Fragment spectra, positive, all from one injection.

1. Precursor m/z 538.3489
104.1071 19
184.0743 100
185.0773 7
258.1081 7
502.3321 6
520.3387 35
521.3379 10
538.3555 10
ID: Tentative composition C26H53NO8P+. A better scan would help confirm this. RT = 360 s.
Fragment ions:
  538.3555 precursor
  520.3387 C26H51NO7P+ loss of H2O
  184.0743 C5H15NO4P+
  104.1071 C5H14NO+

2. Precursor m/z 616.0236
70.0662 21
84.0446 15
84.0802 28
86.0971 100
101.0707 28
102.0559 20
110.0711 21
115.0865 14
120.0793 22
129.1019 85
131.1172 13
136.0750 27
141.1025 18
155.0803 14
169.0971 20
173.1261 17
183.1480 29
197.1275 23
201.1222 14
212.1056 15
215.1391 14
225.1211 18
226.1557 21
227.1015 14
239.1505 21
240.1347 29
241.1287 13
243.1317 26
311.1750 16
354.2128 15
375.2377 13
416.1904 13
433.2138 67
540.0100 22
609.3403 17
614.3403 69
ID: Small ions: 169.0971 C8H13N2O2+, 141.1025 C7H13N2O+, 115.0865 C5H11N2O+, 110.0711 C5H8N3+, 101.0707 C4H9N2O+, 86.0971 C5H12N+, 84.0802 C5H10N+, 84.0446 C4H6NO+. RT = 260 s

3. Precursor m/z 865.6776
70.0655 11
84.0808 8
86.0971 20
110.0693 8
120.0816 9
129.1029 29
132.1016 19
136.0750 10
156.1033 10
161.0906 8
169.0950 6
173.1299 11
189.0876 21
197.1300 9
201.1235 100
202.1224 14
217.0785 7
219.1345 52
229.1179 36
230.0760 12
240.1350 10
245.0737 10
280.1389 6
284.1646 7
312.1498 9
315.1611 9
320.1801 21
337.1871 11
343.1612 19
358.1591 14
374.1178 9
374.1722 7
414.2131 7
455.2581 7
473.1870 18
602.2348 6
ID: Small ions: 129.1029 C6H13N2O+, 86.0971 C5H12N+, 84.0808 C5H10N+, 70.0655 C4H8N+. RT = 304 s

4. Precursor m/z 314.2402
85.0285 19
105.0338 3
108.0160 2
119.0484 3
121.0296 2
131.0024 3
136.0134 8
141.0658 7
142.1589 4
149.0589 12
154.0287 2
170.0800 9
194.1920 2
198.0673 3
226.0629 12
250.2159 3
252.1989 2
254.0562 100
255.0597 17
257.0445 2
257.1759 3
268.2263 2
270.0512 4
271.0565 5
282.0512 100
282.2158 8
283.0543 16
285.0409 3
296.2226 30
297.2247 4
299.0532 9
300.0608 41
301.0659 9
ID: Small ions: 85.0285 C4H5O2+. RT = 326 s

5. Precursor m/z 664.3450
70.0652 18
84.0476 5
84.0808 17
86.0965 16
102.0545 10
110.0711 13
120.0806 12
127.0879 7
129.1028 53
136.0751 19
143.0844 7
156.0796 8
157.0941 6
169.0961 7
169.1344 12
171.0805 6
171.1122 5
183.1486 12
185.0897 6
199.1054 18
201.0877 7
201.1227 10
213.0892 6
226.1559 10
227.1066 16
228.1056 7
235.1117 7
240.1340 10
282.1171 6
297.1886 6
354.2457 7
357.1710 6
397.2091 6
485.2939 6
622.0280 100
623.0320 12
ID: Small ions: 129.1028 C6H13N2O+, 120.0806 C8H10N+, 110.0711 C5H8N3+, 102.0545 C4H8NO2+, 86.0965 C5H12N+, 84.0808 C5H10N+, 70.0652 C4H8N+. RT = 270 s

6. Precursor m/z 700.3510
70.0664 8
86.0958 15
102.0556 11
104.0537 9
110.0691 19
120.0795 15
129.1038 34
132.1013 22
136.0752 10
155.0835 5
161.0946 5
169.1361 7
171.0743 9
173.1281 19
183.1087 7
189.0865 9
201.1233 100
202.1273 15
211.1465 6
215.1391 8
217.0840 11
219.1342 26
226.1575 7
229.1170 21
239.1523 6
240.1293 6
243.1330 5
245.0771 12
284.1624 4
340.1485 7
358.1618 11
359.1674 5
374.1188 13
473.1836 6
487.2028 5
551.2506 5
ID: Tentative composition C30H50N7O12+. RT = 293 s.
Fragment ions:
  487.2028 C20H31N4O10+
  473.1836 C14H29N6O12+
  284.1624 C14H18N7+
  243.1330 C11H19N2O4+
  240.1293 C6H18N5O5+
  229.1170 C8H15N5O3+•
  219.1342 C9H19N2O4+
  217.0840 C9H9N6O+
  215.1391 C10H19N2O3+
  201.1233 C9H17N2O3+
  189.0865 C7H13N2O4+
  183.1087 C4H15N4O4+
  173.1281 C8H17N2O2+
  136.0752 C8H10NO+
  132.1013 C6H14NO2+
  102.0556 C4H8NO2+
  86.0958 C5H12N+

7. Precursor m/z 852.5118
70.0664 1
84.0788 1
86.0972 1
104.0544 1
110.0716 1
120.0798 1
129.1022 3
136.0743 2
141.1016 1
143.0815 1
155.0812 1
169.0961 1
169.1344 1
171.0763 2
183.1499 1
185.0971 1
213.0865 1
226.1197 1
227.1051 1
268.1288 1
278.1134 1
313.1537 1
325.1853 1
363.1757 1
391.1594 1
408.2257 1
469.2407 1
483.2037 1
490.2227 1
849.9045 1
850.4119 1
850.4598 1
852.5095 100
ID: Small ions: 171.0763 C7H11N2O3+, 155.0812 C7H11N2O2+, 143.0815 C6H11N2O2+, 129.1022 C6H13N2O+. RT = 276 s

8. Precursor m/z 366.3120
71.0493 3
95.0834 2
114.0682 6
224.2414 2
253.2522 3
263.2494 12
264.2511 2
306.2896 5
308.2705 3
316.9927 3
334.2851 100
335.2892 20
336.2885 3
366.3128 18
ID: Ion C21H40N3O2+, likely [M+H]+ of C21H39N3O2; structure open. RT = 444 s.
Fragment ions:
  366.3128 precursor
  334.2851 C20H36N3O+ loss of CH4O
  306.2896 C19H36N3+ loss of C2H4O2

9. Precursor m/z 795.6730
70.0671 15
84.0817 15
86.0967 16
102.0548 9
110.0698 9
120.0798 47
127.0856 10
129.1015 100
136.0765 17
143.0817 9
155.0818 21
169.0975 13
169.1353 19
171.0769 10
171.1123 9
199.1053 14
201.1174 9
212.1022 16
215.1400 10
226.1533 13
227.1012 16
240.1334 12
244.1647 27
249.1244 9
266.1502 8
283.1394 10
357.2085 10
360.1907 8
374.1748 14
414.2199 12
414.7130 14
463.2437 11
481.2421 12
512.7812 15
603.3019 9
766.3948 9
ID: Small ions: 169.0975 C8H13N2O2+, 155.0818 C7H11N2O2+, 143.0817 C6H11N2O2+, 102.0548 C4H8NO2+, 86.0967 C5H12N+. RT = 291 s

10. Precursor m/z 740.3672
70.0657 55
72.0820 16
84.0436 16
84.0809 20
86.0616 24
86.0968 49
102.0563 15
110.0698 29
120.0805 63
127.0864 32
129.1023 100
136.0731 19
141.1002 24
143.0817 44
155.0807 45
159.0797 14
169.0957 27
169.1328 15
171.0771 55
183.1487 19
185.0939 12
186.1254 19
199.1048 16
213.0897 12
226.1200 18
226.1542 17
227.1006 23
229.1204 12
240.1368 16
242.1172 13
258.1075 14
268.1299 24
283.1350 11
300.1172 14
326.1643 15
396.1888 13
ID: Small ions: 143.0817 C6H11N2O2+, 129.1023 C6H13N2O+, 127.0864 C6H11N2O+, 120.0805 C8H10N+, 86.0968 C5H12N+, 84.0809 C5H10N+, 70.0657 C4H8N+. RT = 256 s

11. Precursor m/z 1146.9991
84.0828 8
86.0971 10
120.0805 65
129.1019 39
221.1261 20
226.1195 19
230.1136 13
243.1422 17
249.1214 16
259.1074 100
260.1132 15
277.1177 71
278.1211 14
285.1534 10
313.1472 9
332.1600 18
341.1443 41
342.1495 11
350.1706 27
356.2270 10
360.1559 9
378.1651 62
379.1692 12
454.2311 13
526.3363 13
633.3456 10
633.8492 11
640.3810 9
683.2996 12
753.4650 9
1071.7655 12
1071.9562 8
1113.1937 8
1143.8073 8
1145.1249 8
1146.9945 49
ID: Small ions: 120.0805 C8H10N+, 86.0971 C5H12N+. RT = 332 s

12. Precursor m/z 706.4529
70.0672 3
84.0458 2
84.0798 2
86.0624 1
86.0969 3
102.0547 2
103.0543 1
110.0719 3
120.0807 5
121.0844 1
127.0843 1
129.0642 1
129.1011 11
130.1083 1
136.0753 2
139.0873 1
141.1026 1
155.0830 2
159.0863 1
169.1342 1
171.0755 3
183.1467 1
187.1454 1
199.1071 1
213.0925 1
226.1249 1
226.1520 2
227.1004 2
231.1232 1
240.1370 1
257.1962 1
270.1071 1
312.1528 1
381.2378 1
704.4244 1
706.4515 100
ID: Small ions: 169.1342 C9H17N2O+, 141.1026 C7H13N2O+, 120.0807 C8H10N+, 103.0543 C8H7+, 102.0547 C4H8NO2+, 86.0969 C5H12N+. RT = 277 s

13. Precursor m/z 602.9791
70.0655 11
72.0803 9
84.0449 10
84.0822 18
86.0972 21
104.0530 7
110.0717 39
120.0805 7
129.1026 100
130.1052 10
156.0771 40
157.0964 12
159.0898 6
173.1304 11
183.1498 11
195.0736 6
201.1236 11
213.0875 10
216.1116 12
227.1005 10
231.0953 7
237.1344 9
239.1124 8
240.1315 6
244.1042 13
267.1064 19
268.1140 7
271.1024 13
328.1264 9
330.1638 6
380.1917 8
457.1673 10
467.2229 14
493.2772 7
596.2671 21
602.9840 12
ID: Small ions: 129.1026 C6H13N2O+, 120.0805 C8H10N+, 84.0449 C4H6NO+, 72.0803 C4H10N+, 70.0655 C4H8N+. RT = 271 s

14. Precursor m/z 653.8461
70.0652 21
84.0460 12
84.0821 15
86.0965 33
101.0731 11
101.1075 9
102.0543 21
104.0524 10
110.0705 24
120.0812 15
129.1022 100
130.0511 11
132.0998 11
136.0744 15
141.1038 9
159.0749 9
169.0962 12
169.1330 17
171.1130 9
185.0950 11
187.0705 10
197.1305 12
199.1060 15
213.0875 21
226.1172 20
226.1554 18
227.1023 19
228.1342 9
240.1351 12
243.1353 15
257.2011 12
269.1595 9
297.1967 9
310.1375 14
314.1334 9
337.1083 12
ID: Small ions: 171.1130 C8H15N2O2+, 129.1022 C6H13N2O+, 120.0812 C8H10N+, 102.0543 C4H8NO2+, 101.1075 C5H13N2+, 86.0965 C5H12N+, 70.0652 C4H8N+. RT = 257 s

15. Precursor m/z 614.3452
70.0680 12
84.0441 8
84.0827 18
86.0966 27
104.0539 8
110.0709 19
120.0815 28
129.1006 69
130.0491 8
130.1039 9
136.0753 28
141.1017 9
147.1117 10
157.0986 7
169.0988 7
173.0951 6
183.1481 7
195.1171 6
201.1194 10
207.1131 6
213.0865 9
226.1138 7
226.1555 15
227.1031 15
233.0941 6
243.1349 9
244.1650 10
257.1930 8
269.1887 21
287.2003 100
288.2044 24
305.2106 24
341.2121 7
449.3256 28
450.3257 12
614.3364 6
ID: Small ions: 110.0709 C5H8N3+, 86.0966 C5H12N+, 84.0441 C4H6NO+. RT = 255 s

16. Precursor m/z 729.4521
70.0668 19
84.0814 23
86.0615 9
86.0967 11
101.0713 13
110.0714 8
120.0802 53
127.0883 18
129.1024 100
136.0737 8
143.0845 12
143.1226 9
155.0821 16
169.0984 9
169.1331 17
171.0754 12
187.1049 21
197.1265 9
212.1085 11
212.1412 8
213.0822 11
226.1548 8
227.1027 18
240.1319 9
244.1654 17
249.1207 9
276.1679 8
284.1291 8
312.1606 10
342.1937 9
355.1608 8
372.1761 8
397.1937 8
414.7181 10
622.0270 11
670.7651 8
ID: Small ions: 129.1024 C6H13N2O+, 120.0802 C8H10N+, 110.0714 C5H8N3+, 101.0713 C4H9N2O+, 86.0967 C5H12N+, 84.0814 C5H10N+. RT = 291 s

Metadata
Source given for the study: food metagenome
Mass spectrometer: maXis
Study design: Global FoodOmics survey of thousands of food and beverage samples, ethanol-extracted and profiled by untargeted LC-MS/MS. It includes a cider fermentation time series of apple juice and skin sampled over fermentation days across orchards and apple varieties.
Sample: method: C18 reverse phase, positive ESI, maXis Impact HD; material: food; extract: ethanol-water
Study: GFOP - Food - Plate1-26;28
Keywords: Food, Global FoodOmics, GFOP, Beverage
